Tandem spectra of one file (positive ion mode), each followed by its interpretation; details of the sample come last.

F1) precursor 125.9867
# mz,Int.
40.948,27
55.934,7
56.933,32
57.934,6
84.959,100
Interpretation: Likely inorganic or metal-containing ion. (p = 0.80). It comes off at 0.5 min.

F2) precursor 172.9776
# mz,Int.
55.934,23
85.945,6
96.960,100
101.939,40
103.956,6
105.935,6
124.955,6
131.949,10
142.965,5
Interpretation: Likely inorganic or metal-containing ion. (p = 0.80). It comes off at 0.1 min.

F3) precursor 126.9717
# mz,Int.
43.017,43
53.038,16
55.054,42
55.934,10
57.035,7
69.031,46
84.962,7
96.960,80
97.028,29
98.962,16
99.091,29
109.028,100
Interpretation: Neutral losses: CH2O to 96.960. It comes off at 0.6 min.

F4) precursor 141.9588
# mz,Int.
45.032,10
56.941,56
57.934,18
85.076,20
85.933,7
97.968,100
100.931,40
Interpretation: Likely inorganic or metal-containing ion. (p = 0.80). It comes off at 0.2 min.

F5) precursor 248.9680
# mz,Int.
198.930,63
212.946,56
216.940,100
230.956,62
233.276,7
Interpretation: Likely inorganic or metal-containing ion. (p = 0.80). It comes off at 0.1 min.

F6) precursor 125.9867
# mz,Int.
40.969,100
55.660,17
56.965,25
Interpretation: Likely inorganic or metal-containing ion. A better scan would help confirm this. (p = 0.74). It comes off at 0.2 min.

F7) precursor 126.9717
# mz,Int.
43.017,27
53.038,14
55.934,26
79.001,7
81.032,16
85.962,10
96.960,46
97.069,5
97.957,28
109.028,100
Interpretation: Likely inorganic or metal-containing ion. A better scan would help confirm this. (p = 0.73). It comes off at 0.1 min.

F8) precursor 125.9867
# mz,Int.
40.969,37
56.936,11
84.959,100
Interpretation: Likely inorganic or metal-containing ion. (p = 0.80). It comes off at 0.4 min.

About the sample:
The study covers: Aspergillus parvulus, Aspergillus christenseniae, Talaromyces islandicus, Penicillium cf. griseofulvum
Acquired on: 6545 Q-TOF LC/MS
Dataset: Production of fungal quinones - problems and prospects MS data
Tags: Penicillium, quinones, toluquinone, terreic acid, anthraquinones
